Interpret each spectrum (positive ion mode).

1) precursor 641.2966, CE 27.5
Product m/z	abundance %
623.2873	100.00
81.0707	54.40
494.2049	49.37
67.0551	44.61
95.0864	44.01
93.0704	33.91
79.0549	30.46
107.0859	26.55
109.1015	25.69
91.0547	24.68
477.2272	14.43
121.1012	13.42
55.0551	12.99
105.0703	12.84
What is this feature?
Precursor loses H2O to 623.2873. Low-mass fragments fit 121.1012 C9H13+, 109.1015 C8H13+, 107.0859 C8H11+, 105.0703 C8H9+, 93.0704 C7H9+, 91.0547 C7H7+, 79.0549 C6H7+.

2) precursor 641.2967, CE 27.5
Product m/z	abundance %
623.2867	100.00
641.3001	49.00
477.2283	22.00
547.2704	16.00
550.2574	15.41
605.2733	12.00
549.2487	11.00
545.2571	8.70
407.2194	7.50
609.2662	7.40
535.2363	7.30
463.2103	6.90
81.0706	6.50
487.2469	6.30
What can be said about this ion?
Ion C36H41N4O7+, likely [M+H]+ of C36H40N4O7; structure open. Likely class: Tetrapyrroles and derivatives. (p = 0.86).
Peak assignments: 81.0706 C6H9+; 407.2194 C21H31N2O6+; 545.2571 C34H33N4O3+ (loss of C2H8O4); 550.2574 C30H36N3O7+ (loss of C6H5N); 623.2867 C36H39N4O6+ (loss of H2O); 641.3001 precursor

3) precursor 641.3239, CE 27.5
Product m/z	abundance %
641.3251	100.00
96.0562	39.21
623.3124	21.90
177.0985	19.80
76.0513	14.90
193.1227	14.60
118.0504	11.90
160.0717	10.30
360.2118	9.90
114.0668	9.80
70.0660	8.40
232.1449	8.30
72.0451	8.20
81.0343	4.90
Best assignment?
Low-mass fragments fit 118.0504 C4H8NO3+, 114.0668 C4H8N3O+, 96.0562 C4H6N3+.

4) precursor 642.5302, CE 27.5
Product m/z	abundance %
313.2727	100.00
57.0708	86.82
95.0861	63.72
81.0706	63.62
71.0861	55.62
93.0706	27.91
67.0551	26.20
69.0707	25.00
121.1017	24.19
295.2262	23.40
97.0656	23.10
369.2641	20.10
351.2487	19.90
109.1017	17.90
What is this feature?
Ion C37H72NO7+, likely [M+NH4]+ of C37H68O7; structure open. (p = 0.84).
Peak assignments: 57.0708 C4H9+; 67.0551 C5H7+; 69.0707 C5H9+; 71.0861 C5H11+; 81.0706 C6H9+; 93.0706 C7H9+; 95.0861 C7H11+; 97.0656 C6H9O+; 109.1017 C8H13+; 121.1017 C9H13+; 295.2262 C18H31O3+; 369.2641 C21H37O5+
Possible structures for C37H68O7 [M+NH4]+ (probability): Annomontacin, CCCCCCCCCCCCC(O)C1CCC(C(O)CCCCCCC(O)CCCCCC(O)CC2=CC(C)OC2=O)O1 (14%); Rollinecin a, CCCCCCCCCCCCC(O)C1CCC(C(O)CCC(O)CCCCCCCCCC(O)CC2=CC(C)OC2=O)O1 (7%); Squamoxinone, CCCCCCCCCCCCC(O)C1CCC(C(O)CCCCCC(O)CCCCCCC2CC(CC(C)=O)C(=O)O2)O1 (6%); annoglacin B, CCCCCCCCCCCCC(O)C1CCC(C(O)CCCCC(O)CCCCCCCC(O)CC2=CC(C)OC2=O)O1 (5%); xylomaticin, CCCCCCCCCCCCCCC(O)C1CCC(C(O)CCCCC(O)CCCCCC(O)CC2=CC(C)OC2=O)O1 (4%); none of these (64%)

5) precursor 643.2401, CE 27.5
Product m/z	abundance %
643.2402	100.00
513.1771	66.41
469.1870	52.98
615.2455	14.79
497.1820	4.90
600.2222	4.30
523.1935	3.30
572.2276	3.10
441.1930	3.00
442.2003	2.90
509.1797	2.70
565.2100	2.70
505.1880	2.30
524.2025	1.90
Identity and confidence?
Precursor loses CO to 615.2455. Tentative formulas, best first: C28H44NaO13S+ (100% of fragment height); C34H35N4O9+ (96% of fragment height).

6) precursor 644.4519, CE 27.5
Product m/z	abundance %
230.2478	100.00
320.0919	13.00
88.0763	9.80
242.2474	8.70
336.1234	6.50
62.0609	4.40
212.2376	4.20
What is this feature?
Tentative formulas, best first: C38H62NO7+ (83% of fragment height). The first would be C38H61NO7 as [M+H]+. Under C38H62NO7+: fragments: 336.1234 C20H18NO4+, 242.2474 C15H32NO+, 230.2478 C14H32NO+, 212.2376 C14H30N+, 88.0763 C4H10NO+, 62.0609 C2H8NO+.

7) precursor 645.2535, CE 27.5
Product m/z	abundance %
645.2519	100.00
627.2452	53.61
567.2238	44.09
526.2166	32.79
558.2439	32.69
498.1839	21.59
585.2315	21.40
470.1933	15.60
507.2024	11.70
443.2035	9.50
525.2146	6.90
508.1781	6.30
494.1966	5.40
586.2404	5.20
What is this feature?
Precursor loses H2O to 627.2452. Tentative formulas, best first: C33H40F2N2O7P+ (98% of fragment height); C34H40ClF2N2O6+ (98% of fragment height); C32H38N4NaO9+ (98% of fragment height).

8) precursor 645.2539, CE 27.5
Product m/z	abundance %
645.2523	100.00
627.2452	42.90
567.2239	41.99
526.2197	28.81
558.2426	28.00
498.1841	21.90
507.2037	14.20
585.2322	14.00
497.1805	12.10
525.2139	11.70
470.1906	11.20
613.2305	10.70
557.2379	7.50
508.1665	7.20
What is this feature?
Precursor loses H2O to 627.2452, CH4O to 613.2305. Tentative formulas, best first: C32H39F2N4O6S+ (100% of fragment height); C33H40F2N2O7P+ (100% of fragment height); C34H40ClF2N2O6+ (97% of fragment height).

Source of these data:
Source given for the study: Astragalus membranaceus
Acquired on: Q Exactive
Project: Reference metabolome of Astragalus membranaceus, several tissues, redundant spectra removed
